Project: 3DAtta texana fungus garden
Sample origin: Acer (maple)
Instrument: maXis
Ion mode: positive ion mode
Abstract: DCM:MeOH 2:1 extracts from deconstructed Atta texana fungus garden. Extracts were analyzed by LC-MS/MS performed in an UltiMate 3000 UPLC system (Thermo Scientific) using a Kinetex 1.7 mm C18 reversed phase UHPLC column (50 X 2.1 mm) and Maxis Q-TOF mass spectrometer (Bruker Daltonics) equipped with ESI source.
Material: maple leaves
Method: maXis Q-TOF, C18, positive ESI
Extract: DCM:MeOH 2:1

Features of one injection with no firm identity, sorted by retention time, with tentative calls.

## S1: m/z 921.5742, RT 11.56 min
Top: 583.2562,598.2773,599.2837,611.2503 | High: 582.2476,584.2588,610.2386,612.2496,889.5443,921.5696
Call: Precursor loses CH4O to 889.5443.

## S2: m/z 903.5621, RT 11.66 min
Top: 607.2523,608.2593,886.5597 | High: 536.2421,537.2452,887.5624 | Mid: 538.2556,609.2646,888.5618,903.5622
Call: Ion formula probably C55H75N4O7+. This spectrum alone may not be enough to confirm it.
Peak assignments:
m/z 903.5622 C55H75N4O7+ (precursor)
m/z 886.5597 C55H74N4O6+•
m/z 608.2593 C35H36N4O6+•
m/z 607.2523 C35H35N4O6+
m/z 537.2452 C29H35N3O7+•
m/z 536.2421 C34H34NO5+

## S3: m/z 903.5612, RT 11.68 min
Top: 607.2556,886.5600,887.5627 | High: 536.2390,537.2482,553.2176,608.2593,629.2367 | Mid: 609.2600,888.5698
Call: Ion formula probably C55H75N4O7+. This spectrum alone may not be enough to confirm it.
Peak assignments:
m/z 886.5600 C55H74N4O6+•
m/z 608.2593 C35H36N4O6+•
m/z 607.2556 C35H35N4O6+
m/z 553.2176 C32H31N3O6+•
m/z 537.2482 C32H33N4O4+
Structure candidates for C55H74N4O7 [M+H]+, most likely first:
C=Cc1c(C)c2cc3nc(c4c5nc(cc6[nH]c(cc1[nH]2)c(C)c6CC)C(C)=C5C(=O)OC4(O)C(=O)OC)C(CCC(=O)OCC=C(C)CCCC(C)CCCC(C)CCCC(C)C)C3C, p=10%
other, p=90%

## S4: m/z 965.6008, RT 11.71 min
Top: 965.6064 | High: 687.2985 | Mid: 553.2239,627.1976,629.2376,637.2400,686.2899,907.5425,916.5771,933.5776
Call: Precursor loses CH4O to 933.5776.

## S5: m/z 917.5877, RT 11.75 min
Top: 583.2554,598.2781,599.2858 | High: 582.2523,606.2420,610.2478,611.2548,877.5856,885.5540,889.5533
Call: Precursor loses C2H4 to 889.5533.

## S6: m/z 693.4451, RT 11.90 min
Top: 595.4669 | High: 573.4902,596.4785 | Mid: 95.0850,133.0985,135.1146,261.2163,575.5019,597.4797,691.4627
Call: Ion C37H67NaO8P+, likely [M+Na]+ of C37H67O8P; structure open.
Peak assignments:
m/z 596.4785 C37H65NaO4+•
m/z 595.4669 C37H64NaO4+ (loss of H3PO4)
m/z 95.0850 C7H11+

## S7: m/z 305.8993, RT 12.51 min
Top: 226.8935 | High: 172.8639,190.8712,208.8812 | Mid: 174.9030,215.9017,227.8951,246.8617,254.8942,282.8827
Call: Reads as inorganic or metal-containing ion.

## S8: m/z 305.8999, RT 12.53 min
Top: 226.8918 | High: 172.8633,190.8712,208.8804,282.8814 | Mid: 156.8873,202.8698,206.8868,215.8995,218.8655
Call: Reads as inorganic or metal-containing ion. This scan alone may not settle the call.
